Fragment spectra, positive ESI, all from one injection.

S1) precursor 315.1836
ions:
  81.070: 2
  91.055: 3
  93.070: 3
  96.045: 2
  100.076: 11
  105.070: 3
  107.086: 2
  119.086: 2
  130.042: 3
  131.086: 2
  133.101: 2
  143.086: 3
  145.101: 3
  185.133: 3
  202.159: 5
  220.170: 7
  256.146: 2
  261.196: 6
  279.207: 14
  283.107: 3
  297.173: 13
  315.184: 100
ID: Candidate ion formulas, none certain: C16H28ClN2O2+ (96% of fragment height). Precursor loses H2O to 297.173, HCl to 279.207. Low-mass fragments fit 143.086 C11H11+, 131.086 C10H11+, 119.086 C9H11+, 107.086 C8H11+, 105.070 C8H9+, 100.076 C5H10NO+, 96.045 C5H6NO+, 93.070 C7H9+, 91.055 C7H7+, 81.070 C6H9+. Possible markers: 91.055 (benzyl or tropylium). RT = 258 s

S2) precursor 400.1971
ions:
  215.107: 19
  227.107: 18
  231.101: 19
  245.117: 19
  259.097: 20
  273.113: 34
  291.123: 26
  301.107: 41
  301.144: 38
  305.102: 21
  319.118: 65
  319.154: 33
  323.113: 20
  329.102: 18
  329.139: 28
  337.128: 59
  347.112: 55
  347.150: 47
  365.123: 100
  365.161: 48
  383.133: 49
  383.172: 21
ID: C19H30NO8+; most likely C19H26O8 as [M+NH4]+. No structure assigned. RT = 261 s.
Peaks:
- m/z 383.172 C19H27O8+ (loss of NH3)
- m/z 365.161 C19H25O7+ (loss of H2O + NH3)
- m/z 347.150 C19H23O6+ (loss of 2 H2O + NH3)
- m/z 337.128 C17H21O7+ (loss of C2H9NO)
- m/z 329.139 C19H21O5+ (loss of H9NO3)
- m/z 323.113 C16H19O7+ (loss of C3H11NO)
- m/z 319.154 C18H23O5+ (loss of CH7NO3)
- m/z 319.118 C17H19O6+ (loss of C2H11NO2)
- m/z 305.102 C16H17O6+ (loss of C3H13NO2)
- m/z 301.144 C18H21O4+ (loss of CH9NO4)
- m/z 301.107 C17H17O5+ (loss of C2H13NO3)
- m/z 291.123 C16H19O5+
- m/z 273.113 C16H17O4+
- m/z 215.107 C14H15O2+

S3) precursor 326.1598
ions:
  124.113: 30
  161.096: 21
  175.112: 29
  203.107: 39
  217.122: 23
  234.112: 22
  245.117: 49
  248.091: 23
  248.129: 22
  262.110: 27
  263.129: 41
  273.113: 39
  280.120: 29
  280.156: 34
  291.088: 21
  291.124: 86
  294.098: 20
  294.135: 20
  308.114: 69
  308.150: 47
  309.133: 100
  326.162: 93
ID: Composition C16H24NO6+; not identified further. RT = 263 s.
Peaks:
- m/z 326.162 precursor
- m/z 308.150 C16H22NO5+ (loss of H2O)
- m/z 294.135 C15H20NO5+ (loss of CH4O)
- m/z 291.124 C16H19O5+ (loss of H2O + NH3)
- m/z 280.156 C15H22NO4+ (loss of CH2O2)
- m/z 273.113 C16H17O4+ (loss of 2 H2O + NH3)
- m/z 263.129 C15H19O4+ (loss of CH5NO2)
- m/z 248.129 C14H18NO3+ (loss of C2H6O3)
- m/z 245.117 C15H17O3+ (loss of CH7NO3)
- m/z 234.112 C13H16NO3+ (loss of C3H8O3)
- m/z 217.122 C14H17O2+
- m/z 203.107 C13H15O2+
- m/z 175.112 C12H15O+
- m/z 161.096 C11H13O+
- m/z 124.113 C8H14N+

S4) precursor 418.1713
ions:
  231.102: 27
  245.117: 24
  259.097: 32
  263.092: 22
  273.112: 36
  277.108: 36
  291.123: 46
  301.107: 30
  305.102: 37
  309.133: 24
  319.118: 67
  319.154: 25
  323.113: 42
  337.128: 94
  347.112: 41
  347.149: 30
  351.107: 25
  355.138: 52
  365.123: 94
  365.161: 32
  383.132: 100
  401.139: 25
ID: C18H28NO10+; most likely C18H24O10 as [M+NH4]+. No structure assigned. RT = 264 s.
Peaks:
- m/z 351.107 C17H19O8+ (loss of CH9NO2)
- m/z 337.128 C17H21O7+ (loss of CH7NO3)
- m/z 323.113 C16H19O7+ (loss of C2H9NO3)
- m/z 319.118 C17H19O6+ (loss of CH9NO4)
- m/z 309.133 C16H21O6+
- m/z 305.102 C16H17O6+
- m/z 301.107 C17H17O5+
- m/z 291.123 C16H19O5+
- m/z 277.108 C15H17O5+
- m/z 273.112 C16H17O4+
- m/z 259.097 C15H15O4+
- m/z 245.117 C15H17O3+

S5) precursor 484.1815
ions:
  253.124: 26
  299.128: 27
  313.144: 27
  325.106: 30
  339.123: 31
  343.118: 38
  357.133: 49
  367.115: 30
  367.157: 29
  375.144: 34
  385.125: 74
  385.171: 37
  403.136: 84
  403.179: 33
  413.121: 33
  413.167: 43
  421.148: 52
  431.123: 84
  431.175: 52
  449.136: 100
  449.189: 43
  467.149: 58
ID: C22H30NO11+; most likely C22H26O11 as [M+NH4]+. No structure assigned. RT = 264 s

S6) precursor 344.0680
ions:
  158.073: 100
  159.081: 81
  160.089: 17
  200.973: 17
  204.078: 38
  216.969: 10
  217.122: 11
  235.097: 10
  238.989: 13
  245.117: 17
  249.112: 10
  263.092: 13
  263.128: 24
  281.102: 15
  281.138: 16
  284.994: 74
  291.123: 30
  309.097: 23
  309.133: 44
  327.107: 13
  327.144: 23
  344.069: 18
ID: Reads as calcium adduct ion (CaC9H22NO8S+). RT = 266 s

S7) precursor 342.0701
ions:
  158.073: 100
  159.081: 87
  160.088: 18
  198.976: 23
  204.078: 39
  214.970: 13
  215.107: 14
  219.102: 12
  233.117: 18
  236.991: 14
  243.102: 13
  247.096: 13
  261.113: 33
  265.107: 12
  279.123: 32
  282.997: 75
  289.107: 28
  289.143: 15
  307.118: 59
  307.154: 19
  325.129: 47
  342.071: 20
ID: Reads as calcium adduct ion (CaC9H20NO10+). RT = 266 s

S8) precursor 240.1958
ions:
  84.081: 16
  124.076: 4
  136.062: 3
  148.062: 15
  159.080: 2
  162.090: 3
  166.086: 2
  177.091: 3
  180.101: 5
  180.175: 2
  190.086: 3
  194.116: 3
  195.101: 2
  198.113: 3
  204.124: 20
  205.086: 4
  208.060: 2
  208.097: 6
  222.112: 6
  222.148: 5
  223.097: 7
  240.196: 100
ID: Composition C14H26NO2+; not identified further. This scan alone may not settle the call. RT = 267 s

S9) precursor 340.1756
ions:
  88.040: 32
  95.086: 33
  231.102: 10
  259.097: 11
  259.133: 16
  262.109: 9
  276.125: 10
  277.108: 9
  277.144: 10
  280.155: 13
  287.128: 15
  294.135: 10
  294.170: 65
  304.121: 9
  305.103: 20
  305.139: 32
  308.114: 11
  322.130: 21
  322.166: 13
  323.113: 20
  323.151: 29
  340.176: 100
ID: Composition C17H26NO6+; not identified further. RT = 268 s.
Peaks:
- m/z 340.176 precursor
- m/z 323.151 C17H23O6+ (loss of NH3)
- m/z 322.166 C17H24NO5+ (loss of H2O)
- m/z 305.139 C17H21O5+ (loss of H2O + NH3)
- m/z 294.135 C15H20NO5+ (loss of C2H6O)
- m/z 287.128 C17H19O4+ (loss of 2 H2O + NH3)
- m/z 280.155 C15H22NO4+ (loss of C2H4O2)
- m/z 277.144 C16H21O4+ (loss of CH5NO2)
- m/z 277.108 C15H17O5+ (loss of C2H9NO)
- m/z 262.109 C14H16NO4+ (loss of C3H10O2)
- m/z 259.133 C16H19O3+ (loss of CH7NO3)
- m/z 259.097 C15H15O4+ (loss of C2H11NO2)
- m/z 231.102 C14H15O3+
- m/z 95.086 C7H11+
- m/z 88.040 C3H6NO2+

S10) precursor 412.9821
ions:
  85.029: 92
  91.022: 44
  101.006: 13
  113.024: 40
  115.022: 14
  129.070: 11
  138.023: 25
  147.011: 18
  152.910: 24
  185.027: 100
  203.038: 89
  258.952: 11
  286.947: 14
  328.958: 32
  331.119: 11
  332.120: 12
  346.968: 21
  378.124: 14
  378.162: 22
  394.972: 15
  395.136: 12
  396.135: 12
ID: Reads as metal adduct ion. RT = 269 s

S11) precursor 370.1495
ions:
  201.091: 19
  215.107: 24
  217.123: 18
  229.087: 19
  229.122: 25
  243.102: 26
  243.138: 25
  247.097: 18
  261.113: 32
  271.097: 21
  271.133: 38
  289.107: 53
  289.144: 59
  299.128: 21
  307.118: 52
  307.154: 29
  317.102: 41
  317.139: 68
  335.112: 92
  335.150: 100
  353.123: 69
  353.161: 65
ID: C17H24NO8+; most likely C17H20O8 as [M+NH4]+. No structure assigned. RT = 270 s.
Peaks:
- m/z 335.112 C17H19O7+ (loss of H2O + NH3)
- m/z 317.102 C17H17O6+ (loss of 2 H2O + NH3)
- m/z 307.118 C16H19O6+ (loss of CH5NO2)
- m/z 289.107 C16H17O5+ (loss of CH7NO3)
- m/z 271.097 C16H15O4+ (loss of CH9NO4)
- m/z 261.113 C15H17O4+
- m/z 247.097 C14H15O4+
- m/z 243.138 C16H19O2+
- m/z 243.102 C15H15O3+
- m/z 229.122 C15H17O2+
- m/z 229.087 C14H13O3+
- m/z 217.123 C14H17O2+
- m/z 215.107 C14H15O2+
- m/z 201.091 C13H13O2+

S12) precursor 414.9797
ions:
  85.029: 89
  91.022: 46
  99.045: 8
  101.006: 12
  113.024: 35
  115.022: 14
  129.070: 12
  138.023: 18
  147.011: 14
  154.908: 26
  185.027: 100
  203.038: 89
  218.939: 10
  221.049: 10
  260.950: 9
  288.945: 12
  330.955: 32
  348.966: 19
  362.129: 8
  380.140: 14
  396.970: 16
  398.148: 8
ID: Precursor loses H2O to 396.970. Low-mass fragments fit 129.070 C10H9+, 113.024 C5H5O3+, 99.045 C5H7O2+, 85.029 C4H5O2+. RT = 271 s

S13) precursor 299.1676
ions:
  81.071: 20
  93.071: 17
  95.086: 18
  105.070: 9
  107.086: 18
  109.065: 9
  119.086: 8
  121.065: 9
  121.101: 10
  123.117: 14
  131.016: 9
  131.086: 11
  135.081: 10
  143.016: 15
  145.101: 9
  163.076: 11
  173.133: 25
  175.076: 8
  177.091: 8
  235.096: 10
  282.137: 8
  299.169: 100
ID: Best ion formula, uncertain: C16H27O3S+. This scan alone may not settle the call. RT = 274 s.
Peaks:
- m/z 299.169 precursor
- m/z 177.091 C11H13O2+
- m/z 173.133 C13H17+
- m/z 163.076 C10H11O2+
- m/z 143.016 C6H7O2S+
- m/z 135.081 C9H11O+
- m/z 131.086 C10H11+
- m/z 131.016 C5H7O2S+
- m/z 123.117 C9H15+
- m/z 121.101 C9H13+
- m/z 121.065 C8H9O+
- m/z 119.086 C9H11+
- m/z 109.065 C7H9O+
- m/z 107.086 C8H11+
- m/z 105.070 C8H9+
- m/z 95.086 C7H11+
- m/z 93.071 C7H9+
- m/z 81.071 C6H9+

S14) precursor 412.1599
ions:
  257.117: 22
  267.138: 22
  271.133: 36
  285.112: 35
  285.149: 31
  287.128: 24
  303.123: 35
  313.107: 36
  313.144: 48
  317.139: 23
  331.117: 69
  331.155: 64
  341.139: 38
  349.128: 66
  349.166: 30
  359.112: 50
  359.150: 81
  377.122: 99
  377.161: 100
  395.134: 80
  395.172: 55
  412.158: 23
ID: C19H26NO9+; most likely C19H22O9 as [M+NH4]+. No structure assigned. RT = 275 s.
Peaks:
- m/z 412.158 precursor
- m/z 395.134 C19H23O9+ (loss of NH3)
- m/z 349.128 C18H21O7+ (loss of CH5NO2)
- m/z 331.117 C18H19O6+ (loss of CH7NO3)
- m/z 317.139 C18H21O5+ (loss of CH5NO4)
- m/z 313.107 C18H17O5+ (loss of CH9NO4)
- m/z 303.123 C17H19O5+
- m/z 287.128 C17H19O4+
- m/z 285.149 C18H21O3+
- m/z 285.112 C17H17O4+
- m/z 271.133 C17H19O3+
- m/z 257.117 C16H17O3+

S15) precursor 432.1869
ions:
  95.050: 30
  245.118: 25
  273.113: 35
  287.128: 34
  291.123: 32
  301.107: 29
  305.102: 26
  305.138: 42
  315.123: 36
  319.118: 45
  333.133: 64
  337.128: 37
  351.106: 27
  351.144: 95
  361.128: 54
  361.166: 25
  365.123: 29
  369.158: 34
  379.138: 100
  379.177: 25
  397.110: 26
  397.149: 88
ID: C19H30NO10+; most likely C19H26O10 as [M+NH4]+. No structure assigned. RT = 275 s.
Peaks:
- m/z 365.123 C18H21O8+ (loss of CH9NO2)
- m/z 351.144 C18H23O7+ (loss of CH7NO3)
- m/z 337.128 C17H21O7+ (loss of C2H9NO3)
- m/z 333.133 C18H21O6+ (loss of CH9NO4)
- m/z 319.118 C17H19O6+
- m/z 315.123 C18H19O5+
- m/z 305.138 C17H21O5+
- m/z 301.107 C17H17O5+
- m/z 291.123 C16H19O5+
- m/z 287.128 C17H19O4+
- m/z 273.113 C16H17O4+
- m/z 95.050 C6H7O+

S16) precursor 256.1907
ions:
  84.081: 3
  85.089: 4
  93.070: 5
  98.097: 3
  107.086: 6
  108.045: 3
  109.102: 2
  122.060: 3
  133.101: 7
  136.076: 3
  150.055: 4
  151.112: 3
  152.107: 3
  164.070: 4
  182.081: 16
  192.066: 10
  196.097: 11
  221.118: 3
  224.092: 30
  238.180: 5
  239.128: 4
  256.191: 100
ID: Composition C14H26NO3+; not identified further. This scan alone may not settle the call. RT = 276 s

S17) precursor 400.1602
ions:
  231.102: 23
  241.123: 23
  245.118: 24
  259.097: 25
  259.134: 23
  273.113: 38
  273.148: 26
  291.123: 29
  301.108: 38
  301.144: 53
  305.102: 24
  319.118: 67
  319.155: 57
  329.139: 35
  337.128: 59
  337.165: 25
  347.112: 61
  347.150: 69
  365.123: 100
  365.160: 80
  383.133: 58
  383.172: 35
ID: C18H26NO9+; most likely C18H22O9 as [M+NH4]+. No structure assigned. RT = 276 s.
Peaks:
- m/z 337.128 C17H21O7+ (loss of CH5NO2)
- m/z 319.118 C17H19O6+ (loss of CH7NO3)
- m/z 305.102 C16H17O6+ (loss of C2H9NO3)
- m/z 301.108 C17H17O5+ (loss of CH9NO4)
- m/z 291.123 C16H19O5+
- m/z 273.148 C17H21O3+
- m/z 273.113 C16H17O4+
- m/z 259.134 C16H19O3+
- m/z 259.097 C15H15O4+
- m/z 245.118 C15H17O3+
- m/z 241.123 C16H17O2+
- m/z 231.102 C14H15O3+

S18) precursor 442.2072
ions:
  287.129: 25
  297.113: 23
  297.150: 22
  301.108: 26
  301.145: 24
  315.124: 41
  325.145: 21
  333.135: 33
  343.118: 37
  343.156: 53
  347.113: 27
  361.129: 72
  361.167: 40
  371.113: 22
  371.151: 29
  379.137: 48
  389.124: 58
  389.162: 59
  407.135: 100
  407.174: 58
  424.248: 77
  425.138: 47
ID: C21H32NO9+; most likely C21H28O9 as [M+NH4]+. No structure assigned. RT = 277 s.
Peaks:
- m/z 389.162 C21H25O7+ (loss of 2 H2O + NH3)
- m/z 371.151 C21H23O6+ (loss of H9NO3)
- m/z 361.167 C20H25O6+ (loss of CH7NO3)
- m/z 361.129 C19H21O7+ (loss of C2H11NO2)
- m/z 347.113 C18H19O7+ (loss of C3H13NO2)
- m/z 343.156 C20H23O5+ (loss of CH9NO4)
- m/z 343.118 C19H19O6+ (loss of C2H13NO3)
- m/z 333.135 C18H21O6+
- m/z 325.145 C20H21O4+
- m/z 315.124 C18H19O5+
- m/z 301.145 C18H21O4+
- m/z 297.150 C19H21O3+
- m/z 297.113 C18H17O4+

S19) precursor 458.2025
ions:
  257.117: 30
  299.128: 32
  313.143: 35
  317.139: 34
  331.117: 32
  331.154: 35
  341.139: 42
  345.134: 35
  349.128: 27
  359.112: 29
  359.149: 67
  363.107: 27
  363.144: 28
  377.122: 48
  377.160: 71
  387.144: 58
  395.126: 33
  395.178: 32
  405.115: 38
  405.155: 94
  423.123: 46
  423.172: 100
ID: C21H32NO10+; most likely C21H28O10 as [M+NH4]+. No structure assigned. RT = 279 s

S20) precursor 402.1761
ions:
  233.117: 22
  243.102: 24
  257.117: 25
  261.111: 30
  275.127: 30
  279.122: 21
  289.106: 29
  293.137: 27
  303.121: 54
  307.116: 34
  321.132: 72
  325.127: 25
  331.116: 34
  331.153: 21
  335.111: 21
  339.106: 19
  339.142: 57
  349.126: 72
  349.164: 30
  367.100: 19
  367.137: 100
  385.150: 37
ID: Composition C18H28NO9+; not identified further. This scan alone may not settle the call. RT = 280 s

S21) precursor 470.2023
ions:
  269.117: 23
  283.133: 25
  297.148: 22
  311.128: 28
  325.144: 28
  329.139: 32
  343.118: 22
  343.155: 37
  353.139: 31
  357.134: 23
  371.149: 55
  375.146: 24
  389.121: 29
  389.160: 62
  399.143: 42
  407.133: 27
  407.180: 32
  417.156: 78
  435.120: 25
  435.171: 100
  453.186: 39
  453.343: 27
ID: Composition C22H32NO10+; not identified further. RT = 281 s.
Peaks:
- m/z 417.156 C22H25O8+ (loss of 2 H2O + NH3)
- m/z 407.180 C17H29NO10+•
- m/z 389.160 C21H25O7+ (loss of CH7NO3)
- m/z 371.149 C21H23O6+ (loss of CH9NO4)
- m/z 357.134 C20H21O6+
- m/z 353.139 C21H21O5+
- m/z 343.155 C20H23O5+
- m/z 343.118 C19H19O6+
- m/z 329.139 C19H21O5+
- m/z 325.144 C20H21O4+
- m/z 311.128 C19H19O4+

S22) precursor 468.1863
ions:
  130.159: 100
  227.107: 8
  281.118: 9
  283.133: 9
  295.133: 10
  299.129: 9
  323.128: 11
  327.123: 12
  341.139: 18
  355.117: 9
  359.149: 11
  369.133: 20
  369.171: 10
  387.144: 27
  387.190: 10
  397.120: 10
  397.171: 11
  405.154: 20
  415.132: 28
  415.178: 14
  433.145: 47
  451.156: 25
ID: Best ion formula, uncertain: C22H30NO10+. RT = 283 s.
Peaks:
- m/z 405.154 C21H25O8+ (loss of CH5NO2)
- m/z 387.144 C21H23O7+ (loss of CH7NO3)
- m/z 369.133 C21H21O6+ (loss of CH9NO4)
- m/z 359.149 C20H23O6+
- m/z 341.139 C20H21O5+
- m/z 327.123 C19H19O5+
- m/z 323.128 C20H19O4+
- m/z 299.129 C18H19O4+
- m/z 295.133 C19H19O3+
- m/z 283.133 C18H19O3+
- m/z 227.107 C15H15O2+

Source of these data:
Source given for the study: environmental samples
MS platform: Q Exactive
Preparation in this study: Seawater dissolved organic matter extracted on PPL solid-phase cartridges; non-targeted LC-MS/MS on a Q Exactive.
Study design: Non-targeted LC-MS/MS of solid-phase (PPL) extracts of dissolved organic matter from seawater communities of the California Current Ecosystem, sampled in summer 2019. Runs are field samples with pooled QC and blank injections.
Extract: PPL solid-phase extraction
Setting: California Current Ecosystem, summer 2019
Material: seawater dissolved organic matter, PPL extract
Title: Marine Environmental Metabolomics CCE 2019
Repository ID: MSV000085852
